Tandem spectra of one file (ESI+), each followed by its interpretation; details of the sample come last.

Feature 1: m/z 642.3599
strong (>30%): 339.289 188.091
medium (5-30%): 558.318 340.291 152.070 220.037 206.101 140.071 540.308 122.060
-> By mass alone: 152.070 C8H10NO2+, 140.071 C7H10NO2+, 122.060 C7H8NO+. tR 6.6 min.

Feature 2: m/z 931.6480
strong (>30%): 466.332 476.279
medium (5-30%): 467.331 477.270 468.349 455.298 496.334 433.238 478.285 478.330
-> A weak lead: LPC O-15:1, C23H48NO6P, [2M+H]+. Another ion of the same compound would help confirm this. tR 6.6 min.
Fragment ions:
  476.279: C30H38NO4+

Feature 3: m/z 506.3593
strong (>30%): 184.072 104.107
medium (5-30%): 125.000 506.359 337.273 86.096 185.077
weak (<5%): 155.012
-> A weak lead: LPC O-18:2, C26H52NO6P, [M+H]+. tR 6.6 min.
Fragment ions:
  86.096: C5H12N+
  104.107: C5H14NO+
  125.000: C2H6O4P+
  184.072: C5H15NO4P+
  337.273: C21H37O3+ (loss of C5H16NO3P)
  506.359: C26H53NO6P+ (precursor)

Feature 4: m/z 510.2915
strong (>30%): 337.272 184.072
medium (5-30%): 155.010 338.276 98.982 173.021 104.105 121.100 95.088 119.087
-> Not annotated. tR 6.7 min.

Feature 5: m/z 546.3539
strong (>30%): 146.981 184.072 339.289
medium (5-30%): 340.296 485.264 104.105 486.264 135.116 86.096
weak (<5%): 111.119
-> The ion is C28H53NO7P+. tR 6.7 min.

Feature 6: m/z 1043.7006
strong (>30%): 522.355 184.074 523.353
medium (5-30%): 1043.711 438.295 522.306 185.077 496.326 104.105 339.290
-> The ion is C52H105N2O14P2+. Some main peaks are unassigned, so the spectrum may be mixed. tR 6.8 min.

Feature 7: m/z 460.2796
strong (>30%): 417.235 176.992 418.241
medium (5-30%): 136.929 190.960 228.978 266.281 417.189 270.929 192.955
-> A weak lead: LPE O-16:1, C21H44NO6P, [M+Na]+. tR 6.8 min.
Fragment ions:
  176.992: C3H7NaO5P+
  417.235: C19H39NaO6P+ (loss of C2H5N)

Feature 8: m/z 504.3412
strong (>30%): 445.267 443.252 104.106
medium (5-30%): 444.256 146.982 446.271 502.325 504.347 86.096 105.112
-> A weak lead: LPC O-16:0, C24H52NO6P, [M+Na]+. tR 6.9 min.
Fragment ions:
  86.096: C5H12N+
  104.106: C5H14NO+
  146.982: C2H5NaO4P+
  445.267: C21H43NaO6P+ (loss of C3H9N)

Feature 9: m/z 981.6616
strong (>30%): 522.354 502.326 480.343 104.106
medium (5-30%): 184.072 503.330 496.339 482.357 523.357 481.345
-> The ion is C48H100N2NaO12P2+. Likely class: Glycerophospholipids. Another ion of the same compound would help confirm this. tR 6.9 min.
Fragment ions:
  104.106: C5H14NO+

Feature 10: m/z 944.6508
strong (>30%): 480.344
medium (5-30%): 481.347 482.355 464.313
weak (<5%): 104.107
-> A weak lead: LPE O-18:2, C23H46NO6P, [2M+NH4]+. Another ion of the same compound would help confirm this. tR 6.9 min.

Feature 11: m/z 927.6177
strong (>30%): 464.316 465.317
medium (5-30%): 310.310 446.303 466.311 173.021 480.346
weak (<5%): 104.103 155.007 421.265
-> A weak lead: LPE O-18:2, C23H46NO6P, [2M+H]+. Another ion of the same compound would help confirm this. tR 6.9 min.
Fragment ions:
  155.007: C5H3N2O4+
  310.310: C20H40NO+
  464.316: C30H42NO3+
  480.346: C31H46NO3+

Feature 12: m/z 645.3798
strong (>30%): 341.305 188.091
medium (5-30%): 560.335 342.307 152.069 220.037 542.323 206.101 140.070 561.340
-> By mass alone: 140.070 C7H10NO2+. tR 7.0 min.

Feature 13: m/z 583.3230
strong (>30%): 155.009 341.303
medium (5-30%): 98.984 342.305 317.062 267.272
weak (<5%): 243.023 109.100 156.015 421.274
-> Likely the lipid LPI 18:0 (C27H53O12P, [M+H-H2O]+). tR 7.1 min.
Fragment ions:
  98.984: H4O4P+
  109.100: C8H13+
  155.009: C3H8O5P+
  317.062: C9H18O10P+
  341.303: C21H41O3+

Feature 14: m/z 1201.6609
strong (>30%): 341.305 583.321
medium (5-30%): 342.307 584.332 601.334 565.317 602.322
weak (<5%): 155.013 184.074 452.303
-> Tentative composition C54H107O24P2+. tR 7.1 min.

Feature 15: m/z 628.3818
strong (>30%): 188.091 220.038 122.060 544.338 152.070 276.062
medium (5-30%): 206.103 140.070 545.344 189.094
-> By mass alone: 140.070 C7H10NO2+, 122.060 C7H8NO+. tR 7.1 min.

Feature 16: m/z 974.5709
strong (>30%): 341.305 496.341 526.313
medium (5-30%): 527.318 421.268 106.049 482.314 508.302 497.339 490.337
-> By mass alone: 106.049 C3H8NO3+. tR 7.2 min.

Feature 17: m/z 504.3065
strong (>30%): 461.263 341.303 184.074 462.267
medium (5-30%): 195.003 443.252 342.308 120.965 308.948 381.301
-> A weak lead: LPE 18:0, C23H48NO7P, [M+Na]+. tR 7.2 min.
Fragment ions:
  184.074: C12H10NO+
  195.003: C3H9NaO6P+
  341.303: C21H41O3+ (loss of C2H7NNaO4P)
  443.252: C21H41NaO6P+ (loss of C2H7NO)
  461.263: C21H43NaO7P+ (loss of C2H5N)

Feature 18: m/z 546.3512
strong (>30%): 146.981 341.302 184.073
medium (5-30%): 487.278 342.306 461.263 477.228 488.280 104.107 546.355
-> Likely the lipid LPC 18:0 (C26H54NO7P, [M+Na]+). tR 7.3 min.
Fragment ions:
  104.107: C5H14NO+
  146.981: C2H5NaO4P+
  341.302: C21H41O3+
  461.263: C21H43NaO7P+ (loss of C5H11N)
  487.278: C23H45NaO7P+ (loss of C3H9N)
  546.355: C26H54NNaO7P+ (precursor)

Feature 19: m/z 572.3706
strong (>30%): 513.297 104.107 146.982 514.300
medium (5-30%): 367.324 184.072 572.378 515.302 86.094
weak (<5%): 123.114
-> The ion is C28H56NNaO7P+. Likely class: Glycerophospholipids. tR 7.5 min.
Fragment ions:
  104.107: C5H14NO+
  146.982: C2H5NaO4P+

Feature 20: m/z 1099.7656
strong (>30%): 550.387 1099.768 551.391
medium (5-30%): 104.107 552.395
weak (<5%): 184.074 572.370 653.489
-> The ion is C56H113N2O14P2+. Another ion of the same compound would help confirm this. Some main peaks are unassigned, so the spectrum may be mixed. tR 7.5 min.

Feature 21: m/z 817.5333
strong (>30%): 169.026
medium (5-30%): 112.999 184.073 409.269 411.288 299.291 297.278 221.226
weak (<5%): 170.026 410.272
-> Tentative composition C40H83O12P2+. tR 8.2 min.
Fragment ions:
  112.999: CH6O4P+
  169.026: C4H10O5P+
  184.073: C9H12O4+•
  221.226: C16H29+
  297.278: C19H37O2+
  409.269: C20H42O6P+
  411.288: C27H39O3+
Candidates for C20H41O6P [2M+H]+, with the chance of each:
  CCCCCCCCCCCCCCCC1OCC(COP(=O)(O)OC)O1 (in silico) (19%)
  other (81%)

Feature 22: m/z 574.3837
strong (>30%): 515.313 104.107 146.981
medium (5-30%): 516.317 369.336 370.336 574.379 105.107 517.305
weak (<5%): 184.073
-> The ion is C28H58NNaO7P+. tR 8.3 min.
Fragment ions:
  104.107: C5H14NO+
  146.981: C2H5NaO4P+
  369.336: C23H45O3+
  574.379: C28H58NNaO7P+ (precursor)

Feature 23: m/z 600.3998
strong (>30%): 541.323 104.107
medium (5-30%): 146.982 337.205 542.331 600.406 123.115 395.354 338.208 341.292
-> C30H60NNaO7P+; most likely C30H60NO7P as [M+Na]+. No structure assigned. tR 8.3 min.
Fragment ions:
  104.107: C5H14NO+
  338.208: C15H33NO5P+
  395.354: C28H45N+•
  541.323: C27H51NaO7P+ (loss of C3H9N)

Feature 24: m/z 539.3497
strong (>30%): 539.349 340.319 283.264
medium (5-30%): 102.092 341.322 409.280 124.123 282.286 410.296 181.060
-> Tentative composition C27H52N2NaO5S+. Another ion of the same compound would help confirm this. tR 8.4 min.

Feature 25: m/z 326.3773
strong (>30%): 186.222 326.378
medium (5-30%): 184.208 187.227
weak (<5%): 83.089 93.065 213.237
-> The ion is C22H48N+. Likely class: Organonitrogen compounds. This scan alone may not settle the call. tR 8.4 min.
Fragment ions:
  186.222: C12H28N+ (loss of C10H20)
  326.378: C22H48N+ (precursor)

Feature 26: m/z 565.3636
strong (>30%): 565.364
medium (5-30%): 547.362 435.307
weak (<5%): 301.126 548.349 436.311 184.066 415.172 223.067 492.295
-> C29H54N2NaO5S+; most likely C29H54N2O5S as [M+Na]+. No structure assigned. Another ion of the same compound would help confirm this. tR 8.5 min.
Fragment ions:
  184.066: C8H12N2OS+•
  223.067: C8H12N2NaO4+
  301.126: C18H21O2S+
  492.295: C25H45N2NaO4S+•
  565.364: C29H54N2NaO5S+ (precursor)

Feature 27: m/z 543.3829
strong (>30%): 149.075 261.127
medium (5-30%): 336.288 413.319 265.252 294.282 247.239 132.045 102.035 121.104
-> The ion is C29H55N2O5S+. This scan alone may not settle the call. tR 8.5 min.

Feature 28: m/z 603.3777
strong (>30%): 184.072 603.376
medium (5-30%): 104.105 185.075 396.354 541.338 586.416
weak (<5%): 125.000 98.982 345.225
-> A weak lead: PC 22:4, C30H52NO8P, [M+NH4]+. tR 8.7 min.
Fragment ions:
  125.000: C2H6O4P+
  184.072: C9H12O4+•
  541.338: C28H50N2O6P+ (loss of C2H6O2)
  603.376: C30H56N2O8P+ (precursor)

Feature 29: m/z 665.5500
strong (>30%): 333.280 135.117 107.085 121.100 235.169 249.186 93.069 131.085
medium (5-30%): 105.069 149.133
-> The ion is C44H73O4+. tR 8.7 min.

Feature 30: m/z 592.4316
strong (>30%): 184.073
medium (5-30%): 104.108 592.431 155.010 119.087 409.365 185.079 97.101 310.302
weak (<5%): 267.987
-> C31H63NO7P+; most likely C31H62NO7P as [M+H]+. No structure assigned. tR 8.9 min.
Fragment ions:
  97.101: C7H13+
  155.010: C3H8O5P+
  184.073: C5H15NO4P+
  409.365: C26H49O3+ (loss of C5H14NO4P)
  592.431: C31H63NO7P+ (precursor)

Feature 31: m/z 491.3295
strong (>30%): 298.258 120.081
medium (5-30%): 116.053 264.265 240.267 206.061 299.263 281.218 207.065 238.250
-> By mass alone: 120.081 C8H10N+. Possible markers: 120.081 (phenylalanine immonium). tR 9.2 min.

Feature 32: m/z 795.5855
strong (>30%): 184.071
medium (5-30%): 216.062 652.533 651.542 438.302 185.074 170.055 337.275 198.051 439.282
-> Tentative composition C41H84N2O10P+. tR 9.2 min.

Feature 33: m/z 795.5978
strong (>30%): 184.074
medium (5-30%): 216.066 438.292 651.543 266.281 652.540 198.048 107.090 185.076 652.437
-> Tentative composition C45H84N2O7P+. tR 9.2 min.

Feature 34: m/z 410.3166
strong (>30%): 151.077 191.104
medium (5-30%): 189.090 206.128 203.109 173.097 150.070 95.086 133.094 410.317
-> No annotation. tR 9.6 min.

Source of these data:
Organism: Mus musculus
Instrument: maXis
Health: healthy
Extract: methanol-water (7:3)
Method: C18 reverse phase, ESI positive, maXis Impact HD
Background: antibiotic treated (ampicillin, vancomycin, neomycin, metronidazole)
Material: stomach
Treatment: gavage of Tyrosocholic acid
Dataset: Antibiotic Mice All Tissue
